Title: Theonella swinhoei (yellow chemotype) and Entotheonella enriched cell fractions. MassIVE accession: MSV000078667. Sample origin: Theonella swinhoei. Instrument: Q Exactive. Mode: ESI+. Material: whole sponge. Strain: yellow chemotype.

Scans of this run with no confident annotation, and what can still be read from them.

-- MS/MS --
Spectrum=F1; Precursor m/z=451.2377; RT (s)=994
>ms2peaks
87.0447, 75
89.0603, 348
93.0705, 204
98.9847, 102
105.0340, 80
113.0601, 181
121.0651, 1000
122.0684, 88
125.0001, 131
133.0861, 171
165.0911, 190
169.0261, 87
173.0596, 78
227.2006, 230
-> Low-mass fragments fit 121.0651 C8H9O+, 113.0601 C6H9O2+, 93.0705 C7H9+, 89.0603 C4H9O2+, 87.0447 C4H7O2+. Possible markers: 89.0603 (polyethylene glycol unit).

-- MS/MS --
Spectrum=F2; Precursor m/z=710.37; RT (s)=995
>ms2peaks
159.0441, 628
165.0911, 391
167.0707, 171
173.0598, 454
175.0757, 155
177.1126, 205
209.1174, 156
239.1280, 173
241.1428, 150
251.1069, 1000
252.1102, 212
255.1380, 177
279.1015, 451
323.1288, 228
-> No confident match or formula.

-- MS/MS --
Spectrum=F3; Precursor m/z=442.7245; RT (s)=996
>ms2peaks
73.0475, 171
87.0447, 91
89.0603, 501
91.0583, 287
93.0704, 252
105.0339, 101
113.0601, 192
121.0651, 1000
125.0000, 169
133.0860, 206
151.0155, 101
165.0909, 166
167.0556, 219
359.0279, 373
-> Low-mass fragments fit 121.0651 C8H9O+, 113.0601 C6H9O2+, 93.0704 C7H9+, 89.0603 C4H9O2+, 87.0447 C4H7O2+. Possible markers: 89.0603 (polyethylene glycol unit).

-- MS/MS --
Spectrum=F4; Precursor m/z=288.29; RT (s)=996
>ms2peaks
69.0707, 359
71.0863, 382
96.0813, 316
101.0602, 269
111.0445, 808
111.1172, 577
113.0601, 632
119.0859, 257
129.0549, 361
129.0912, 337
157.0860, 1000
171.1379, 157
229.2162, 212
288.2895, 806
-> Low-mass fragments fit 71.0863 C5H11+, 69.0707 C5H9+.

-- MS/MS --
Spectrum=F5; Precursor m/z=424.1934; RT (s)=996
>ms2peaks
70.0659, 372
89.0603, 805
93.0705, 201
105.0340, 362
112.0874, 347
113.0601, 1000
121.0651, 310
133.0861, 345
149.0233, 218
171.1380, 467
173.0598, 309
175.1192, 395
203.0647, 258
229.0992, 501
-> Low-mass fragments fit 121.0651 C8H9O+, 113.0601 C6H9O2+, 112.0874 C5H10N3+, 93.0705 C7H9+, 89.0603 C4H9O2+, 70.0659 C4H8N+. Possible markers: 89.0603 (polyethylene glycol unit), 70.0659 (proline immonium).

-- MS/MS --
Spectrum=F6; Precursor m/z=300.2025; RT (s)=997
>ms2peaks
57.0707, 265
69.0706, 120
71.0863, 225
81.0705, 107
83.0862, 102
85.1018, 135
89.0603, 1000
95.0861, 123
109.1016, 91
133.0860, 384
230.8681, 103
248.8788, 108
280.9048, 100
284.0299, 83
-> Low-mass fragments fit 95.0861 C7H11+, 89.0603 C4H9O2+, 85.1018 C6H13+, 83.0862 C6H11+, 81.0705 C6H9+, 71.0863 C5H11+, 69.0706 C5H9+. Possible markers: 89.0603 (polyethylene glycol unit).

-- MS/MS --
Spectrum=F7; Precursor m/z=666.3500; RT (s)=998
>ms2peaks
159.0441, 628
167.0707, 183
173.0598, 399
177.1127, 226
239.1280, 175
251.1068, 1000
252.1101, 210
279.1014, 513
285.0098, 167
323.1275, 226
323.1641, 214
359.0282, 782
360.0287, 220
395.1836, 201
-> Unassigned.

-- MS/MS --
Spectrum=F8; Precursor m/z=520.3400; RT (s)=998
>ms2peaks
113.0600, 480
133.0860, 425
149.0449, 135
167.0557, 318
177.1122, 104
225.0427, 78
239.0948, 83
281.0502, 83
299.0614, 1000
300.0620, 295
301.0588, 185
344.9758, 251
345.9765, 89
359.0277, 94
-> Reads as siloxane background ion.
